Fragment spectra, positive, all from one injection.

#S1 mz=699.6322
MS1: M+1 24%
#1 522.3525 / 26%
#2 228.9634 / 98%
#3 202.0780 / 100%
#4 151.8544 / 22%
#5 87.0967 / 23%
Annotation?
Best ion formula, uncertain: C42H84NO6+. What was isolated is the M+1 isotope of that ion. RT 774 s. CE 23.

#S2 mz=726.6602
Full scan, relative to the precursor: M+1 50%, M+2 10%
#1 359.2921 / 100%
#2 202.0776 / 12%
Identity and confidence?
Ion formula C44H88NO6+; adduct and structure open. A better scan would help confirm this. RT 773 s. CE 23.

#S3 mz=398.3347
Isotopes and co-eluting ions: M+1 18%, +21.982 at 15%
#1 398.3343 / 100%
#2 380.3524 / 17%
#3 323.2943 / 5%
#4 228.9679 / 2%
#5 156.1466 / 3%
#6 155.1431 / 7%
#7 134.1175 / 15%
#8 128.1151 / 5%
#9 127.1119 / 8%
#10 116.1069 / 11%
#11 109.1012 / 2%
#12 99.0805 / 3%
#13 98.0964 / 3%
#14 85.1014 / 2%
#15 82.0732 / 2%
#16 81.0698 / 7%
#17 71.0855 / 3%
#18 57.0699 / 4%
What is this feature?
Ion formula C24H45O4+; adduct and structure open. What was isolated is the M+1 isotope of that ion. RT 779 s. CE 23.

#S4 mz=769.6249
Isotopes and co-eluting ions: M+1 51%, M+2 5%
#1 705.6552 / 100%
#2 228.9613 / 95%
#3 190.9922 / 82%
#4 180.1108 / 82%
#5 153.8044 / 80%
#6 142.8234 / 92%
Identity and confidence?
Best ion formula, uncertain: C51H86KO2+. Another ion of the same compound would help confirm this. RT 783 s. CE 23.

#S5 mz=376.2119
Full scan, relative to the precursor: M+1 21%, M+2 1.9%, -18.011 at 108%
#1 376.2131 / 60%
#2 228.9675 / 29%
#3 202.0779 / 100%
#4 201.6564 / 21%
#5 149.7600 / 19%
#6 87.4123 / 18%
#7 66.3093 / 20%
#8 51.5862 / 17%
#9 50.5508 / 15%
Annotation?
Best ion formula, uncertain: C21H30NO5+. A better scan would help confirm this. RT 774 s. CE 23.

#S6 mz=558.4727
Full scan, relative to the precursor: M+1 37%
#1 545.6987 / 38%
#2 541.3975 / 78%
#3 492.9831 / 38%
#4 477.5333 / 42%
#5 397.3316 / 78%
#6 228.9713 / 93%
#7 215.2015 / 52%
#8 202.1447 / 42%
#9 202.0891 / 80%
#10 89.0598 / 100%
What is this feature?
Best ion formula, uncertain: C32H64NO6+. Much of the strong signal is not assigned to this ion. RT 781 s. CE 23.

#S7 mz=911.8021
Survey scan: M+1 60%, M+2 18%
#1 911.8014 / 100% C57H108NaO6+ precursor
#2 629.5455 / 2%
#3 627.5314 / 3% C39H72NaO4+
#4 605.5473 / 1% C37H74NaO4+
#5 599.4993 / 1% C37H68NaO4+
Which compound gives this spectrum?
C57H108NaO6+; most likely C57H108O6 as [M+Na]+. No structure assigned. Likely class: Glycerolipids. RT 782 s. CE 23.

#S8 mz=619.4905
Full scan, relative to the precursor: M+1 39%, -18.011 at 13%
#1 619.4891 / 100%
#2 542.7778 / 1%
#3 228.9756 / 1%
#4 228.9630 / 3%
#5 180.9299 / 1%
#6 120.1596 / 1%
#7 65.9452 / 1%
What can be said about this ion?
Ion formula C36H68NaO6+; adduct and structure open. Another ion of the same compound would help confirm this. RT 779 s. CE 23.

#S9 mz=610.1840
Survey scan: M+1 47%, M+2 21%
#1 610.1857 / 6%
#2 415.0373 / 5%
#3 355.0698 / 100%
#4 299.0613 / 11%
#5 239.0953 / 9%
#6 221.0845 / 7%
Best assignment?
Reads as siloxane background ion. RT 775 s. CE 23.

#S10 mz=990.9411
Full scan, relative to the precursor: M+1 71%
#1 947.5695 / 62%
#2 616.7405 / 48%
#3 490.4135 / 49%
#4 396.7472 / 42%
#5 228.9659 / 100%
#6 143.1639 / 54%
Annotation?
Best ion formula, uncertain: C63H124NO6+. Much of the strong signal is not assigned to this ion. RT 780 s. CE 23.

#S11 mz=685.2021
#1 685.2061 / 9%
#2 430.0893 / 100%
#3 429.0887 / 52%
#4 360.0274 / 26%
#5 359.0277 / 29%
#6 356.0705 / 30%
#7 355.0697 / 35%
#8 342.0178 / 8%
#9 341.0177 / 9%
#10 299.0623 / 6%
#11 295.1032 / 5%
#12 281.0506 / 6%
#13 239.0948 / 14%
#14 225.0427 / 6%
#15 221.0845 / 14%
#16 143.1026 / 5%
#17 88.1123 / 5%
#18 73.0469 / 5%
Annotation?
Reads as siloxane background ion. The spectrum may be mixed. RT 777 s. CE 23.

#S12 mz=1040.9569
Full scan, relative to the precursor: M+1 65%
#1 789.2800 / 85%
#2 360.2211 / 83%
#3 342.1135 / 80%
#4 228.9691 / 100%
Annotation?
Best ion formula, uncertain: C67H126NO6+. Much of the strong signal is not assigned to this ion. RT 779 s. CE 23.

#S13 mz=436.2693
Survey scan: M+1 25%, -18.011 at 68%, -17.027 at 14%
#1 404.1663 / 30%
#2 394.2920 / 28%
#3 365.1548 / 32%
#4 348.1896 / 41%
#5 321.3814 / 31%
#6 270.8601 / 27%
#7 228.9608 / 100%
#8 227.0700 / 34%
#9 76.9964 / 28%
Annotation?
Best ion formula, uncertain: C24H38NO6+. A better scan would help confirm this. Much of the strong signal is not assigned to this ion. RT 777 s. CE 23.

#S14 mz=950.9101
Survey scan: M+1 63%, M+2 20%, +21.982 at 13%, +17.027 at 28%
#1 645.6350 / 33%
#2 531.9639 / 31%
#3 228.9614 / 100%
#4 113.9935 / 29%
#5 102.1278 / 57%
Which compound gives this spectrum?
Best ion formula, uncertain: C60H120NO6+. RT 778 s. CE 23.

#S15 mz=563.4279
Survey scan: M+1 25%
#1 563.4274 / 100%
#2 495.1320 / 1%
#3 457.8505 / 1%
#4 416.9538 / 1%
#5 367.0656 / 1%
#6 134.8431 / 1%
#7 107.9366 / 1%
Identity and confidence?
Best ion formula, uncertain: C32H60NaO6+. A better scan would help confirm this. RT 784 s. CE 23.

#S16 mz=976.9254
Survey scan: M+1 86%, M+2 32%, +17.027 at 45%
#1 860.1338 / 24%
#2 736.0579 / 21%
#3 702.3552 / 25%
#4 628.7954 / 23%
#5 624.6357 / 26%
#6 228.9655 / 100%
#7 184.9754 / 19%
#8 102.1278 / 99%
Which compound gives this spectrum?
Best ion formula, uncertain: C62H122NO6+. Much of the strong signal is not assigned to this ion. RT 783 s. CE 23.

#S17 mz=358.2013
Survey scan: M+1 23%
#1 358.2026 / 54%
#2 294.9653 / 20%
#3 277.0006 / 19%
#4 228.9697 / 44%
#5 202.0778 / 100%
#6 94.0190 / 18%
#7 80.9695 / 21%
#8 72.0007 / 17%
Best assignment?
Ion formula C21H28NO4+; adduct and structure open. A better scan would help confirm this. RT 774 s. CE 23.

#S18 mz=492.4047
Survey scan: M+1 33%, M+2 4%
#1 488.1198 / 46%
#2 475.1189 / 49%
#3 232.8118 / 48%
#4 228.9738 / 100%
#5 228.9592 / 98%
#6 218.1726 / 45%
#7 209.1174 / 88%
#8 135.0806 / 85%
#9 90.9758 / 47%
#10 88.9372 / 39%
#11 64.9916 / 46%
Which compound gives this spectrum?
Best ion formula, uncertain: C30H54NO4+. A better scan would help confirm this. Much of the strong signal is not assigned to this ion. RT 783 s. CE 23.

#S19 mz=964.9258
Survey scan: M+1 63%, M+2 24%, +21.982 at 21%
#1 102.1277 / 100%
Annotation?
Best ion formula, uncertain: C61H122NO6+. Likely class: Glycerolipids. A better scan would help confirm this. RT 776 s. CE 23.

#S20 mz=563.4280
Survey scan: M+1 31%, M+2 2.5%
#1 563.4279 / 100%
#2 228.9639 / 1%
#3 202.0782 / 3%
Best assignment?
Ion formula C32H60NaO6+; adduct and structure open. Another ion of the same compound would help confirm this. RT 773 s. CE 23.

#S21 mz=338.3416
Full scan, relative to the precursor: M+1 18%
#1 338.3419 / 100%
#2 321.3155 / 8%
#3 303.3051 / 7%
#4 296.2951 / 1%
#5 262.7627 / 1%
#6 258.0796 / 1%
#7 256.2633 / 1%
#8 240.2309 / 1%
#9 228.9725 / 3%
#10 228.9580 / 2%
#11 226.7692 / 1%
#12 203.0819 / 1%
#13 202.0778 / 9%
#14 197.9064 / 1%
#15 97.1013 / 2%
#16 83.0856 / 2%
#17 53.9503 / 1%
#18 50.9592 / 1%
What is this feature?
Ion formula C22H44NO+; adduct and structure open. A better scan would help confirm this. RT 774 s. CE 23.

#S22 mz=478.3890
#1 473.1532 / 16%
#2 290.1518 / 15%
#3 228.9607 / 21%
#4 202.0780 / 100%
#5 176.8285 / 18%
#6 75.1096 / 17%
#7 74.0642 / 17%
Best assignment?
Best ion formula, uncertain: C29H52NO4+. Much of the strong signal is not assigned to this ion. The spectrum may be mixed. RT 774 s. CE 23.

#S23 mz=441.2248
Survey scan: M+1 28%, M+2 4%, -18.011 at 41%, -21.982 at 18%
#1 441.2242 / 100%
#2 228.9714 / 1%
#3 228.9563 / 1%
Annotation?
Best ion formula, uncertain: C24H34NaO6+. Another ion of the same compound would help confirm this. RT 780 s. CE 23.

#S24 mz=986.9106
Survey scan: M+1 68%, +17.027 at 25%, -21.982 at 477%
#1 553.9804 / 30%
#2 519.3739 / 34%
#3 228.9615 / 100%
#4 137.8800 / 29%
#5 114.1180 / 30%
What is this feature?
Best ion formula, uncertain: C63H120NO6+. Much of the strong signal is not assigned to this ion. RT 776 s. CE 23.

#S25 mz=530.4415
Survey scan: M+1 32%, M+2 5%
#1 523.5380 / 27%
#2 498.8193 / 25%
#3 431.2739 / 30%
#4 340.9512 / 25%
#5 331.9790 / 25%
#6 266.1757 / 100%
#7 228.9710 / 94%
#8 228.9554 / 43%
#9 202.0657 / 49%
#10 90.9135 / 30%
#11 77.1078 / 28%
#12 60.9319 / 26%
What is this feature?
Best ion formula, uncertain: C30H60NO6+. A better scan would help confirm this. Much of the strong signal is not assigned to this ion. RT 778 s. CE 23.

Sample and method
Organism or sample type: Homo sapiens
Mass spectrometer: Thermo Orbitrap Exploris 240
Study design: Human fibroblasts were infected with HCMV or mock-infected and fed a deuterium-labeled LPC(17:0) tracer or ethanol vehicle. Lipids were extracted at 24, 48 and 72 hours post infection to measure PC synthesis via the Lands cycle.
Strain: HFF-hTERT fibroblasts
Time: 48 hours post infection
Treatment: mock infection
Material: cultured fibroblast cells
Run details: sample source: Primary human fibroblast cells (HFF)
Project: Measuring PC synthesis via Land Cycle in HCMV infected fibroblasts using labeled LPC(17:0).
